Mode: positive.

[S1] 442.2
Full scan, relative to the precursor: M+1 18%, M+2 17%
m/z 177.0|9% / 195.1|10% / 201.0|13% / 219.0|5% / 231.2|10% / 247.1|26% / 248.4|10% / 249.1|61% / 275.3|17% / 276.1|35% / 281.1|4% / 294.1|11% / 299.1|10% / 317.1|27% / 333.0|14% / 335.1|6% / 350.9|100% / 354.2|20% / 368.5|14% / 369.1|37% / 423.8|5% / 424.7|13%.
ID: Best ion formula, uncertain: C19H32N5O7+. The call may need more than this one scan. Retention 28.4 min. Energy setting: 35.

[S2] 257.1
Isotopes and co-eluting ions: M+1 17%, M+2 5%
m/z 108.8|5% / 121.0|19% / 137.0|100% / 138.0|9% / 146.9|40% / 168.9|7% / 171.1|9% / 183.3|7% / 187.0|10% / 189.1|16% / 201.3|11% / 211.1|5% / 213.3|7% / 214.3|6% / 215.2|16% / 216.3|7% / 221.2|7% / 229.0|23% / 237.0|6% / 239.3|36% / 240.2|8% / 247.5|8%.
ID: Best ion formula, uncertain: C9H13N4O3S+. The call may need more than this one scan. Retention 28.3 min. Energy setting: 35.

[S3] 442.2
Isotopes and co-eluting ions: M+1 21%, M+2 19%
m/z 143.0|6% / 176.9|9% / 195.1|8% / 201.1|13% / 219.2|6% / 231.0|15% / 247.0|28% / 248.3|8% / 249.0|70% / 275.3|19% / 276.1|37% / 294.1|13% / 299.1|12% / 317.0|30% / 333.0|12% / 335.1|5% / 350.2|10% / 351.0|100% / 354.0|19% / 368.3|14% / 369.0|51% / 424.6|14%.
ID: Best ion formula, uncertain: C19H32N5O7+. The call may need more than this one scan. Retention 28.5 min. Energy setting: 35.

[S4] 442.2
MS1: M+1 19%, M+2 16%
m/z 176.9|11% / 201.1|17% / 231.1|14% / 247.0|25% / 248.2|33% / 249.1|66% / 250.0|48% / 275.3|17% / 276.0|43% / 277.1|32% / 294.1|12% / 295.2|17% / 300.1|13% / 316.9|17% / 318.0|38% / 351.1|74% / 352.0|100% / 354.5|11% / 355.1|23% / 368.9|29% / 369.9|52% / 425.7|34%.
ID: Best ion formula, uncertain: C19H32N5O7+. The call may need more than this one scan. Retention 28.4 min. Energy setting: 35.

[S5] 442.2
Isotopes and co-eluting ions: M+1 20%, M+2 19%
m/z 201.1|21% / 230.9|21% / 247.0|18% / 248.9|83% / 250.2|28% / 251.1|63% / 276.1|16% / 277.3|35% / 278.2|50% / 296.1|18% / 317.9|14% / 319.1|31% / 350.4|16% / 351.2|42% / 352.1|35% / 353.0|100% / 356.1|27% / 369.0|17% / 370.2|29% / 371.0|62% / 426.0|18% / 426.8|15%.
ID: Best ion formula, uncertain: C19H32N5O7+. The call may need more than this one scan. Retention 28.5 min. Energy setting: 35.

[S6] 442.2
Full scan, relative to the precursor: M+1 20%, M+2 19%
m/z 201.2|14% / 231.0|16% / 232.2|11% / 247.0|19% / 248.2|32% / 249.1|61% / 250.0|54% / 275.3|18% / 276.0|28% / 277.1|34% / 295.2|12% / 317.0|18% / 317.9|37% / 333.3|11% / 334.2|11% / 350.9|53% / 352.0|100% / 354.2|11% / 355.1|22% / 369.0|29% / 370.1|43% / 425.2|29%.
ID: Best ion formula, uncertain: C19H32N5O7+. The call may need more than this one scan. Retention 28.6 min. Energy setting: 35.

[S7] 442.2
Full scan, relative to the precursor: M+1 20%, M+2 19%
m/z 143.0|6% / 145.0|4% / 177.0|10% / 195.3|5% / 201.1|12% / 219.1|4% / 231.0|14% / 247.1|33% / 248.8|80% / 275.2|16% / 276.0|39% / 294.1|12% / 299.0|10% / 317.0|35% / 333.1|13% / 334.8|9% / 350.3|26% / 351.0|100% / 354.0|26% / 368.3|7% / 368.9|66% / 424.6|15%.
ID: Best ion formula, uncertain: C19H32N5O7+. The call may need more than this one scan. Retention 28.6 min. Energy setting: 35.

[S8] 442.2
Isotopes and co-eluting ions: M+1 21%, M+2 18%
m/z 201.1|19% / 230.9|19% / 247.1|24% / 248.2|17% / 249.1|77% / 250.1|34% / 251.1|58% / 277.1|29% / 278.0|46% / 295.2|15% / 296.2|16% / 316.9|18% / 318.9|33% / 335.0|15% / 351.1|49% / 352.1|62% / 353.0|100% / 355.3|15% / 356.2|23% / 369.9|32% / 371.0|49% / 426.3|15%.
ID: Best ion formula, uncertain: C19H32N5O7+. The call may need more than this one scan. Retention 28.5 min. Energy setting: 35.

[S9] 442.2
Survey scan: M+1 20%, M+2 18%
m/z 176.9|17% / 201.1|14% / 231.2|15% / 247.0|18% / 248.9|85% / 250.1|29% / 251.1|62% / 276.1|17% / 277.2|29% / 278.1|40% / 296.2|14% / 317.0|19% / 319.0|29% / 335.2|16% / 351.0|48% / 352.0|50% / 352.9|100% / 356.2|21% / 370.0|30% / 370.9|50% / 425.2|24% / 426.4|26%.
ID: Best ion formula, uncertain: C19H32N5O7+. The call may need more than this one scan. Retention 28.7 min. Energy setting: 35.

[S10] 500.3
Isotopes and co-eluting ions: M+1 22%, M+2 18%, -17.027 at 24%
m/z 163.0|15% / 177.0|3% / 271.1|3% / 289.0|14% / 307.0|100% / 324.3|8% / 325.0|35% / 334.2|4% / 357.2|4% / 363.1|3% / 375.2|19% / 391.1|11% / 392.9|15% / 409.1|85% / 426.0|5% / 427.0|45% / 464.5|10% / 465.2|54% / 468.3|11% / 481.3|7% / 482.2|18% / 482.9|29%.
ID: Best ion formula, uncertain: C22H38N5O8+. The call may need more than this one scan. Retention 28.3 min. Energy setting: 35.

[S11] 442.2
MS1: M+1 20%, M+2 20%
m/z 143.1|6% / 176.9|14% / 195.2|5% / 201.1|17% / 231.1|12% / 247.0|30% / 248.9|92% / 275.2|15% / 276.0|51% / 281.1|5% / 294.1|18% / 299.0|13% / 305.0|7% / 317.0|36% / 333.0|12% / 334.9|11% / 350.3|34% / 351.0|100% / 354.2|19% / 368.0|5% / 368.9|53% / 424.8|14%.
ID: Best ion formula, uncertain: C19H32N5O7+. The call may need more than this one scan. Retention 28.4 min. Energy setting: 35.

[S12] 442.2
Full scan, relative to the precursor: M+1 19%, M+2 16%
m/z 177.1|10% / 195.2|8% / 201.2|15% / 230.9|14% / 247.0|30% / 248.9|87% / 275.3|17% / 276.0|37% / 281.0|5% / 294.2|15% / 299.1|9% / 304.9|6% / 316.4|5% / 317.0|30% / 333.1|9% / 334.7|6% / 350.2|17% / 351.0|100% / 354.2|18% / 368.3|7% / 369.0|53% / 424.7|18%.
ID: Best ion formula, uncertain: C19H32N5O7+. The call may need more than this one scan. Retention 28.4 min. Energy setting: 35.

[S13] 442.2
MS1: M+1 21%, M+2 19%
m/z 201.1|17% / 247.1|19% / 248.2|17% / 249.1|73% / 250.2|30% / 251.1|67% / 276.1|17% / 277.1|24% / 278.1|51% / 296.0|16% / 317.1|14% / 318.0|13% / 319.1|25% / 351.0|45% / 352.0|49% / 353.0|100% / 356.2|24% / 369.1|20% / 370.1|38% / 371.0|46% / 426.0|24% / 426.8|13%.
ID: Best ion formula, uncertain: C19H32N5O7+. The call may need more than this one scan. Retention 28.5 min. Energy setting: 35.

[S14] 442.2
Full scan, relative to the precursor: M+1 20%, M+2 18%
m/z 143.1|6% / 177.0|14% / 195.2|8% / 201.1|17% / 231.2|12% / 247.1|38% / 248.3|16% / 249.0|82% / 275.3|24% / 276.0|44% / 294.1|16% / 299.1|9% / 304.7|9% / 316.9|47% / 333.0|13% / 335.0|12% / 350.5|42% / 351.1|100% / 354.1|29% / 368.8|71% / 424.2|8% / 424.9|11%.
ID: Best ion formula, uncertain: C19H32N5O7+. The call may need more than this one scan. Retention 28.6 min. Energy setting: 35.

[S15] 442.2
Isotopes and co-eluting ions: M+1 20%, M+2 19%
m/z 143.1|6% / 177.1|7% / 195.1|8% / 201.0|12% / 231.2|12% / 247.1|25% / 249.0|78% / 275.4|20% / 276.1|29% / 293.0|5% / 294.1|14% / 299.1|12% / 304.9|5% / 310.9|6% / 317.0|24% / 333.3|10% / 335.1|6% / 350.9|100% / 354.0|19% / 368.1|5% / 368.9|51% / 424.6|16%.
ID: Best ion formula, uncertain: C19H32N5O7+. The call may need more than this one scan. Retention 28.5 min. Energy setting: 35.

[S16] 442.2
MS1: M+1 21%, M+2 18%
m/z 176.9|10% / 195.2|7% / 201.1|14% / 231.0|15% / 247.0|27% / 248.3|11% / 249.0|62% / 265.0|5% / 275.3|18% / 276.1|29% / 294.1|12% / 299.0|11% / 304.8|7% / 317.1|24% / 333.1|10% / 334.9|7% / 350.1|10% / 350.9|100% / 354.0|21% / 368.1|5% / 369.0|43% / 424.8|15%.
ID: Best ion formula, uncertain: C19H32N5O7+. The call may need more than this one scan. Retention 28.5 min. Energy setting: 35.

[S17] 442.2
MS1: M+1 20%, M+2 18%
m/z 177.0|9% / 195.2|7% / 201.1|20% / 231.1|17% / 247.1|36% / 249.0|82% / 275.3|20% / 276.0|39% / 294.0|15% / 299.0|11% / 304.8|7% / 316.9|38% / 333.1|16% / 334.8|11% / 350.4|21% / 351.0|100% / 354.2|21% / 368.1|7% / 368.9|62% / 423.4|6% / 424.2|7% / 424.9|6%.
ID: Best ion formula, uncertain: C19H32N5O7+. The call may need more than this one scan. Retention 28.6 min. Energy setting: 35.

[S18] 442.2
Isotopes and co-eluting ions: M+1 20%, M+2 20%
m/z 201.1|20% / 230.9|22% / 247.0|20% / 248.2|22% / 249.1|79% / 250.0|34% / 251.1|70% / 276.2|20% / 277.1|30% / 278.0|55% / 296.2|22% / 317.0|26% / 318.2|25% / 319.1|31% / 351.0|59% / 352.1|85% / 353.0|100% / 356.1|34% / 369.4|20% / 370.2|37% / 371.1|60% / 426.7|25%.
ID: Best ion formula, uncertain: C19H32N5O7+. The call may need more than this one scan. Retention 28.4 min. Energy setting: 35.

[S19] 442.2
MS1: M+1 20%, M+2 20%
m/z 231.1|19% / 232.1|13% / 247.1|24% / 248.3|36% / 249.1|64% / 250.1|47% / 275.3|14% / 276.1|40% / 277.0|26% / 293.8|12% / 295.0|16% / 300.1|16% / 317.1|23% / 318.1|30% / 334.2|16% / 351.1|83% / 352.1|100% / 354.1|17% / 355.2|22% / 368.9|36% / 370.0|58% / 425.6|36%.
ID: Best ion formula, uncertain: C19H32N5O7+. The call may need more than this one scan. Retention 28.4 min. Energy setting: 35.

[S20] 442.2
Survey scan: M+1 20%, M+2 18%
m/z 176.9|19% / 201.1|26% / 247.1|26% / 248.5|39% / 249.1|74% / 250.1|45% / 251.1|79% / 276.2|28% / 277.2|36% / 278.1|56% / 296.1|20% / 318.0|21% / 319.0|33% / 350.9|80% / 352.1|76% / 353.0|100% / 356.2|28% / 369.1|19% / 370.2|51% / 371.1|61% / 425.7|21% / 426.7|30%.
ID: Best ion formula, uncertain: C19H32N5O7+. The call may need more than this one scan. Retention 28.5 min. Energy setting: 35.

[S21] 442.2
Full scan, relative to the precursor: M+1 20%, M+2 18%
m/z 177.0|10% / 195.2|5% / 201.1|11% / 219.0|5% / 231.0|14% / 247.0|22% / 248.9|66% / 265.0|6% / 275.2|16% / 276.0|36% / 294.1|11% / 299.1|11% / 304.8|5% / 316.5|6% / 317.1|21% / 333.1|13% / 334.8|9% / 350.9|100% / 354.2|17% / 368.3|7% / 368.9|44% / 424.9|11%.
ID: Best ion formula, uncertain: C19H32N5O7+. The call may need more than this one scan. Retention 28.6 min. Energy setting: 35.

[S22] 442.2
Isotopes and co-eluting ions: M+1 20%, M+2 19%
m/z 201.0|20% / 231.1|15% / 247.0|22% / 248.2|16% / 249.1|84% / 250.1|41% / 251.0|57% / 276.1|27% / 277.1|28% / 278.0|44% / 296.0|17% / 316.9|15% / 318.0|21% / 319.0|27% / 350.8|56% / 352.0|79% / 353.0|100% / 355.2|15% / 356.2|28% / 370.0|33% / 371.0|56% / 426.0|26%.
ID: Best ion formula, uncertain: C19H32N5O7+. The call may need more than this one scan. Retention 28.6 min. Energy setting: 35.

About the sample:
Listed for the study as a whole: Medicago truncatula, blank sample
MS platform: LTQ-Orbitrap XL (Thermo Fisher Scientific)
Sample metadata: cultivar: Jemalong A17; organism: Medicago truncatula; treatment: 18O-labeled; tissue: shoot
Data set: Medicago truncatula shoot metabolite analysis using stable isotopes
